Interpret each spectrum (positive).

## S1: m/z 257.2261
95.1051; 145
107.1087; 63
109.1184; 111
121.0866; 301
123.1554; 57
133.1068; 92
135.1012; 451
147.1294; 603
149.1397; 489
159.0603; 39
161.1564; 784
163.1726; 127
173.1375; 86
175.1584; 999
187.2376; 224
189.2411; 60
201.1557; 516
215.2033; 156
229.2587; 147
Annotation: The ion is C19H29+. A better scan would help confirm this. Much of the strong signal is not assigned to this ion. RT = 29.4 min

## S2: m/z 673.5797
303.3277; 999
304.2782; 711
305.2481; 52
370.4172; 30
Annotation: The ion is C45H76NaO2+. What was isolated is the M+2 isotope of that ion. RT = 28.7 min

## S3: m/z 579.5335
93.0699; 13
95.0854; 558 "C7H11+"
96.0888; 28
97.1010; 229 "C7H13+"
99.0803; 13
109.1012; 404 "C8H13+"
110.1045; 25
111.1168; 112 "C8H15+"
121.1013; 27 "C9H13+"
123.1169; 240 "C9H15+"
125.1326; 28 "C9H17+"
135.1170; 32 "C10H15+"
137.1327; 113 "C10H17+"
149.1324; 17
151.1484; 52 "C11H19+"
165.1639; 33 "C12H21+"
179.1797; 17
221.2268; 24 "C16H29+"
239.2373; 142 "C16H31O+"
240.2410; 15
249.2585; 25 "C18H33+"
265.2528; 15
266.2570; 16
267.2686; 77 "C18H35O+"
579.5344; 999 "precursor"
Annotation: Ion formula probably C37H71O4+. RT = 28.8 min

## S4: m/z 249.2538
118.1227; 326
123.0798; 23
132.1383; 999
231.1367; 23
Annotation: By mass alone: 132.1383 C7H18NO+, 118.1227 C6H16NO+. RT = 29.1 min

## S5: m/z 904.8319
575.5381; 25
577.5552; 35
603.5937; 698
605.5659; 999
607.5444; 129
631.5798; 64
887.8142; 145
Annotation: Ion formula probably C57H110NO6+. A better scan would help confirm this. RT = 28.9 min

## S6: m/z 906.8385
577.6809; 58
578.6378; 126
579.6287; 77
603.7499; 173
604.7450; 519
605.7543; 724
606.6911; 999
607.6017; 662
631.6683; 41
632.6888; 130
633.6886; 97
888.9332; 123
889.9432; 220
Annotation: The ion is C57H110NO6+. What was isolated is the M+2 isotope of that ion. RT = 28.8 min

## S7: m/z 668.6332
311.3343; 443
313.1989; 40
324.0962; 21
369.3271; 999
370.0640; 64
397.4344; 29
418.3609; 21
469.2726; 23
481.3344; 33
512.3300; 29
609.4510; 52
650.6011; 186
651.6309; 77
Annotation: Ion formula probably C45H82NO2+. A better scan would help confirm this. Much of the strong signal is not assigned to this ion. RT = 29.3 min

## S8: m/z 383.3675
95.0853; 425 "C7H11+"
97.1010; 198 "C7H13+"
107.0857; 167 "C8H11+"
109.1011; 517 "C8H13+"
111.1169; 173 "C8H15+"
121.1012; 247 "C9H13+"
123.1168; 290 "C9H15+"
133.1011; 242 "C10H13+"
135.1169; 778 "C10H15+"
137.1326; 173 "C10H17+"
147.1170; 999 "C11H15+"
149.1326; 545 "C11H17+"
161.1326; 939 "C12H17+"
163.1484; 332 "C12H19+"
175.1484; 575 "C13H19+"
189.1640; 435 "C14H21+ loss of C14H26"
201.1643; 177 "C15H21+ loss of C13H26"
203.1795; 366 "C15H23+ loss of C13H24"
215.1798; 474 "C16H23+ loss of C12H24"
217.1960; 172 "C16H25+ loss of C12H22"
229.1954; 252 "C17H25+ loss of C11H22"
243.2108; 429 "C18H27+ loss of C10H20"
247.2419; 321 "C18H31+ loss of C10H16"
257.2269; 382 "C19H29+ loss of C9H18"
273.2575; 328 "C20H33+ loss of C8H14"
287.2730; 238 "C21H35+ loss of C7H12"
301.2893; 248 "C22H37+ loss of C6H10"
327.0781; 454
Annotation: The ion is C28H47+. Likely class: Steroids and steroid derivatives. (p = 1.00). RT = 29.0 min.
Possible structures (probability): Campesterol, CC(C)C(C)CCC(C)C1CCC2C3CC=C4CC(O)CCC4(C)C3CCC12C as [M+H-H2O]+ (30%) | 6alpha-hydroxycampestanol, CC(C)C(C)CCC(C)C1CCC2C3CC(O)C4CC(O)CCC4(C)C3CCC12C as [M+H-2H2O]+ (4%) | not listed (66%)

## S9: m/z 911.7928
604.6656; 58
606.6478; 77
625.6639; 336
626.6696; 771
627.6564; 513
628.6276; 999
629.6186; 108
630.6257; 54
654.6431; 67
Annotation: Ion formula probably C57H106NaO6+. What was isolated is the M+2 isotope of that ion. RT = 28.9 min

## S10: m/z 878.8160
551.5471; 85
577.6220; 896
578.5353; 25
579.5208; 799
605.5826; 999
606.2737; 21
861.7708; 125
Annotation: The ion is C55H108NO6+. RT = 28.8 min

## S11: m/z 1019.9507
95.0853; 111 "C7H11+"
107.0853; 51 "C8H11+"
109.1011; 118 "C8H13+"
121.1011; 87 "C9H13+"
123.1169; 67 "C9H15+"
133.1011; 59 "C10H13+"
135.1170; 124 "C10H15+"
147.1171; 155 "C11H15+"
149.1325; 122 "C11H17+"
161.1323; 165 "C12H17+"
163.1482; 65 "C12H19+"
175.1483; 92 "C13H19+"
189.1634; 57 "C14H21+"
203.1801; 51 "C15H23+"
219.2105; 52 "C16H27+"
233.2262; 44 "C17H29+"
243.2117; 48 "C18H27+"
247.2427; 61 "C18H31+"
259.2422; 54 "C19H31+"
273.2580; 48 "C20H33+"
287.2725; 60 "C21H35+"
369.3519; 466 "C27H45+"
689.6229; 99 "C48H81O2+"
697.6672; 66 "C51H85+"
731.6737; 44 "C51H87O2+"
737.6963; 108 "C54H89+"
743.6725; 63 "C52H87O2+"
1019.9514; 999 "precursor"
Annotation: Likely formula C72H122O2 ([M+H]+, ion C72H123O2+). A better scan would help confirm this. (p = 0.71). RT = 29.3 min.
Possible structures for C72H122O2 [M+H]+ (probability): CC(C)CCCC(C)C1CCC2C3CC=C4CC(CCCCCCCCC=CCCCCCCCC(=O)OC5CCC6(C)C(=CCC7C6CCC6(C)C(C(C)CCCC(C)C)CCC76)C5)CCC4(C)C3CCC12C (25%) | not listed (75%)

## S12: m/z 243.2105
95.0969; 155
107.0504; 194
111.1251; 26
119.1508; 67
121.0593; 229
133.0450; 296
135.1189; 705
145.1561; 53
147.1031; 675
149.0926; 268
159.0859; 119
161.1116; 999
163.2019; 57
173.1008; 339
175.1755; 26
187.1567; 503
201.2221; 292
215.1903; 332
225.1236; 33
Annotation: The ion is C18H27+. A better scan would help confirm this. Much of the strong signal is not assigned to this ion. RT = 29.4 min

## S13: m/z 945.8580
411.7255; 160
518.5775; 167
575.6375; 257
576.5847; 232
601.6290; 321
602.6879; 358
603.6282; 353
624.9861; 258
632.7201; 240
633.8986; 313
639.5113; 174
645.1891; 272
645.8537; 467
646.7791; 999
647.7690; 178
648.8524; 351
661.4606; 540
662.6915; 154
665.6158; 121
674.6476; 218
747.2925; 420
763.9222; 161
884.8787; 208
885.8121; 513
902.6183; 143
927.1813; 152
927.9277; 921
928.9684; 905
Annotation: Ion formula probably C59H113N2O6+. Another ion of the same compound would help confirm this. RT = 28.8 min

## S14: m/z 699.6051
135.1170; 27
147.1172; 50 "C11H15+"
149.1329; 29
161.1328; 46 "C12H17+"
303.2299; 999 "C18H32NaO2+"
304.2332; 59
397.3835; 128 "C29H49+"
699.6052; 956 "precursor"
Annotation: [M+Na]+ of C47H80O2; probably SE 29:1/18:2, CCCCCC=CCC=CCCCCCCCC(=O)OC1CCC2(C)C(=CCC3C2CCC2(C)C(C(C)CCC(CC)C(C)C)CCC32)C1 or a near isomer. Likely class: Steroids and steroid derivatives. (p = 0.79). RT = 29.1 min.
Possible structures for C47H80O2 [M+Na]+ (probability): SE 29:1/18:2, CCCCCC=CCC=CCCCCCCCC(=O)OC1CCC2(C)C(=CCC3C2CCC2(C)C(C(C)CCC(CC)C(C)C)CCC32)C1 (79%) | not listed (21%)

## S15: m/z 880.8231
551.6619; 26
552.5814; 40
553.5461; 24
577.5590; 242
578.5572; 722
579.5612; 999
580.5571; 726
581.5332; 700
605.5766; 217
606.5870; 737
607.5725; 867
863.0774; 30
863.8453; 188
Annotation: Ion formula probably C55H108NO6+. What was isolated is the M+2 isotope of that ion. RT = 28.8 min

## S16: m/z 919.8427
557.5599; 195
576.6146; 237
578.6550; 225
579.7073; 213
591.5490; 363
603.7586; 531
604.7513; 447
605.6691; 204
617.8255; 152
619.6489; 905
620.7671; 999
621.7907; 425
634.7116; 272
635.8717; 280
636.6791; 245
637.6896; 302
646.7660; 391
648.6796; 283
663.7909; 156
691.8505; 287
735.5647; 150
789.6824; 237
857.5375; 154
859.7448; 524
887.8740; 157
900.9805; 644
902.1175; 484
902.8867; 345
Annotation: Ion formula probably C57H111N2O6+. Another ion of the same compound would help confirm this. RT = 28.8 min

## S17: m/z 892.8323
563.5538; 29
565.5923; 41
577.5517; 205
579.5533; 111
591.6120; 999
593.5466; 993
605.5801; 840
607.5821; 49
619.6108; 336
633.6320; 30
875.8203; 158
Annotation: Ion formula probably C56H110NO6+. RT = 29.2 min

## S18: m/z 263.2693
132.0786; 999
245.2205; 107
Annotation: Ion formula probably C14H35N2O2+. A better scan would help confirm this. Much of the strong signal is not assigned to this ion. RT = 29.0 min

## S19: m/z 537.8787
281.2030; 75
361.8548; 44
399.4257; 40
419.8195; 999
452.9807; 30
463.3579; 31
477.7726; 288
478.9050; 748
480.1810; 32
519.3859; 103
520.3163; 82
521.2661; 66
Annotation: Likely inorganic or metal-containing ion. (p = 0.65). RT = 29.2 min

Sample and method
Mass spectrometer: LTQ Velos ETD
Sample: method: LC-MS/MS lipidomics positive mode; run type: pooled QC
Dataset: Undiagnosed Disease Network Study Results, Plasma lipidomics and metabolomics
